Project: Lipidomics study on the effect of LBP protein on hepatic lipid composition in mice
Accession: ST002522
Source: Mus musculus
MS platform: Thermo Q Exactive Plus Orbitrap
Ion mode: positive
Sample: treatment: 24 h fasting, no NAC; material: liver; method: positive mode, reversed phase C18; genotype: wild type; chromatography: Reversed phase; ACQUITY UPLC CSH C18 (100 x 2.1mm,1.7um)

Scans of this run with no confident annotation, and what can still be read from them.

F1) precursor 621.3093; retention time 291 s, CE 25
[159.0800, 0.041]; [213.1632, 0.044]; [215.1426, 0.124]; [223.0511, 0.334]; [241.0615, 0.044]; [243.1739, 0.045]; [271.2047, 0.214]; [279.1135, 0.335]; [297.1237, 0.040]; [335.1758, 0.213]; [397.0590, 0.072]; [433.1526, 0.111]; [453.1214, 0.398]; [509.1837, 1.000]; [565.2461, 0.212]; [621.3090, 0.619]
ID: Ion C33H51O7P2+, likely [M+H]+ of C33H50O7P2; structure open.

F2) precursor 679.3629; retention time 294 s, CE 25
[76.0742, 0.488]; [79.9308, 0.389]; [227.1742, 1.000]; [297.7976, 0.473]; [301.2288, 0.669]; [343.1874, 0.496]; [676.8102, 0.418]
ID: Tentative composition C35H57N2O7P2+. Another ion of the same compound would help confirm this.

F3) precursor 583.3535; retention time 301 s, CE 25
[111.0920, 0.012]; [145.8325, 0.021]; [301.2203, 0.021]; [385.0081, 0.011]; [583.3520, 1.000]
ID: Ion C29H56KN2O5S+, likely [M+K]+ of C29H56N2O5S; structure open. Another ion of the same compound would help confirm this.
Peaks: 583.3520 = precursor; 301.2203 = C17H33O2S+; 111.0920 = C6H11N2+

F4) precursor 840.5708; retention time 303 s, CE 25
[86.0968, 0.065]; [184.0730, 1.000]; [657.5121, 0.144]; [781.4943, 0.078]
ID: Tentative composition C46H83NO10P+.
Peaks: 657.5121 = C41H69O6+ (loss of C5H14NO4P); 184.0730 = C5H15NO4P+; 86.0968 = C5H12N+
Possible structures for C46H83NO10P [M+H]+ (probability): CCCCCC=CCC1OC1CCCCCCCC(=O)OC(COC(=O)CCCCCCCCCCc1oc(CCC)c(C)c1C)COP(=O)(O)OCC[N+](C)(C)C 4%; CCCCCC=CCC1OC1CCCCCCCC(=O)OC(COC(=O)CCCCCCCCc1oc(CCCCC)c(C)c1C)COP(=O)(O)OCC[N+](C)(C)C 4%; CCCCCC=CCC1OC1CCCCCCCC(=O)OCC(COP(=O)(O)OCC[N+](C)(C)C)OC(=O)CCCCCCCCCCc1oc(CCC)c(C)c1C 4%; CCCCCC1OC1CC=CCCCCCCCC(=O)OCC(COP(=O)(O)OCC[N+](C)(C)C)OC(=O)CCCCCCCCCCc1oc(CCC)c(C)c1C 3%; something else 85%

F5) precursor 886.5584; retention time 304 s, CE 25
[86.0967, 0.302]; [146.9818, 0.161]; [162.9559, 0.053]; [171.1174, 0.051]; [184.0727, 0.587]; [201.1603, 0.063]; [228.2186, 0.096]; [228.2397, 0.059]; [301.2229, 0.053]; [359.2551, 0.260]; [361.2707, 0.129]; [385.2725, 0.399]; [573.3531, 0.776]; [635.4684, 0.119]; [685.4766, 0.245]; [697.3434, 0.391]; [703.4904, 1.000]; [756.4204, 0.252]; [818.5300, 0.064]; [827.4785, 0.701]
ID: By mass alone: 171.1174 C13H15+, 86.0967 C5H12N+. No formula scored well. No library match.

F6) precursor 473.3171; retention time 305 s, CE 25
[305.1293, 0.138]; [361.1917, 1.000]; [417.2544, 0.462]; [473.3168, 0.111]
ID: Ion C29H46O3P+, likely [M+H]+ of C29H45O3P; structure open. Class: Benzene and substituted derivatives.
Peaks: 473.3168 = precursor; 417.2544 = C25H38O3P+ (loss of C4H8); 361.1917 = C21H30O3P+ (loss of C8H16); 305.1293 = C17H22O3P+ (loss of C12H24)
Possible structures for C29H45O3P [M+H]+ (probability): CC(C)(C)c1ccc(OP(C)(=O)Oc2ccc(C(C)(C)C)cc2C(C)(C)C)c(C(C)(C)C)c1 30%; bis(2,4-ditert-butylphenyl) methyl phosphite, COP(Oc1ccc(C(C)(C)C)cc1C(C)(C)C)Oc1ccc(C(C)(C)C)cc1C(C)(C)C 11%; Cc1cc(C(C)(C)C)c(OP(O)Oc2ccc(C(C)(C)C)cc2C(C)(C)C)c(C(C)(C)C)c1 4%; Cc1cc(C(C)(C)C)cc(C(C)(C)C)c1OP(O)Oc1ccc(C(C)(C)C)cc1C(C)(C)C 3%; something else 52%

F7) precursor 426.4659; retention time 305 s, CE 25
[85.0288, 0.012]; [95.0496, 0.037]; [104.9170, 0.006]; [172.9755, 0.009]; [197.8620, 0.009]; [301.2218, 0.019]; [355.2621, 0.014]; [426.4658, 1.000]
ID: By mass alone: 95.0496 C6H7O+, 85.0288 C4H5O2+. No formula scored well. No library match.

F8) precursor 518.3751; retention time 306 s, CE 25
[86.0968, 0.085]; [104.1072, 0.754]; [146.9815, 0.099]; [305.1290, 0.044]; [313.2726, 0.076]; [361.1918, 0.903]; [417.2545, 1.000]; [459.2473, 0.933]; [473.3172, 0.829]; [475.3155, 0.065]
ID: By mass alone: 104.1072 C5H14NO+, 86.0968 C5H12N+. Often a marker: 104.1072 (choline); isomers are possible. No formula scored well. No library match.

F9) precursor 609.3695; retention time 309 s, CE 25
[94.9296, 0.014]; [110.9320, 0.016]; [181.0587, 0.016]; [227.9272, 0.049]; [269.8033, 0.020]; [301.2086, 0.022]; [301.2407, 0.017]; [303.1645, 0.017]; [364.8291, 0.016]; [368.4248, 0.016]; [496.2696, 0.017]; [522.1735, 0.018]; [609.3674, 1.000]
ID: Tentative composition C31H58KN2O5S+. Another ion of the same compound would help confirm this.

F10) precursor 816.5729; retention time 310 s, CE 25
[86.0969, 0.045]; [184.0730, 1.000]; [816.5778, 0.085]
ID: Probably PC 36:3;O2, C44H82NO10P, as [M+H]+.
Peaks: 816.5778 = precursor; 184.0730 = C5H15NO4P+; 86.0969 = C5H12N+

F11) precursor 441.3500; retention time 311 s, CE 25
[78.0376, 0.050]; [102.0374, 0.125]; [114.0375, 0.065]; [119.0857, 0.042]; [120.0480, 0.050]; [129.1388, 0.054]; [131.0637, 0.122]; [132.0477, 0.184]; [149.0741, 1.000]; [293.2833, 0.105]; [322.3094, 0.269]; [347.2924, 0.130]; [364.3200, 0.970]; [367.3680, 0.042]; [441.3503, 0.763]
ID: Tentative composition C25H49N2O2S+.
Peaks: 441.3503 = precursor; 367.3680 = C23H47N2O+ (loss of C2H2OS); 364.3200 = C23H42NO2+ (loss of C2H7NS); 293.2833 = C20H37O+ (loss of C5H12N2OS); 149.0741 = C5H13N2OS+; 132.0477 = C5H10NOS+; 131.0637 = C5H11N2S+; 129.1388 = C7H17N2+; 120.0480 = C4H10NOS+; 119.0857 = C9H11+; 114.0375 = C5H8NS+; 102.0374 = C4H8NS+; 78.0376 = C2H8NS+
Possible structures for C25H48N2O2S [M+H]+ (probability): CCCCCCCCC=CCCCCCCCCCC(=O)NCCC(=O)NCCS (in silico) 14%; something else 86%

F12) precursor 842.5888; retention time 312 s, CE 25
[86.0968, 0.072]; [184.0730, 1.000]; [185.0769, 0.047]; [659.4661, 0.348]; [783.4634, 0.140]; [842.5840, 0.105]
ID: Tentatively the lipid PC 38:4;O2 (C46H84NO10P, [M+H]+).
Peaks: 842.5840 = precursor; 659.4661 = C36H68O8P+ (loss of C10H17NO2); 184.0730 = C5H15NO4P+; 86.0968 = C5H12N+

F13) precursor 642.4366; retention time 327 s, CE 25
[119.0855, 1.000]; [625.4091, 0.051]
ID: By mass alone: 119.0855 C9H11+. Formula candidates: C38H60NO7+, score 0.46. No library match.

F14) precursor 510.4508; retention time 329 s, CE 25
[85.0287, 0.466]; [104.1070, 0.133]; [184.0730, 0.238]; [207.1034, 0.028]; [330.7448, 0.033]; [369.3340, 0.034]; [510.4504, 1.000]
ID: By mass alone: 104.1070 C5H14NO+, 85.0287 C4H5O2+. Often a marker: 104.1070 (choline); isomers are possible. No formula scored well. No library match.

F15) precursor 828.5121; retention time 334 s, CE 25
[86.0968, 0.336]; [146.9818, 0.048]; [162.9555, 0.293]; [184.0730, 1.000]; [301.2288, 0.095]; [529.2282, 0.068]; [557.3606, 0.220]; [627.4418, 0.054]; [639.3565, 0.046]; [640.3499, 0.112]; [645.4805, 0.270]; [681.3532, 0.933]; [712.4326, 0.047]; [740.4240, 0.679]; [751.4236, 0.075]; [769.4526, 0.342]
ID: Probably PC 34:2;O2, C42H80NO10P, as [M+K]+. Another ion of the same compound would help confirm this.
Peaks: 712.4326 = C36H68KNO8P+ (loss of C6H12O2); 162.9555 = C2H5KO4P+; 86.0968 = C5H12N+
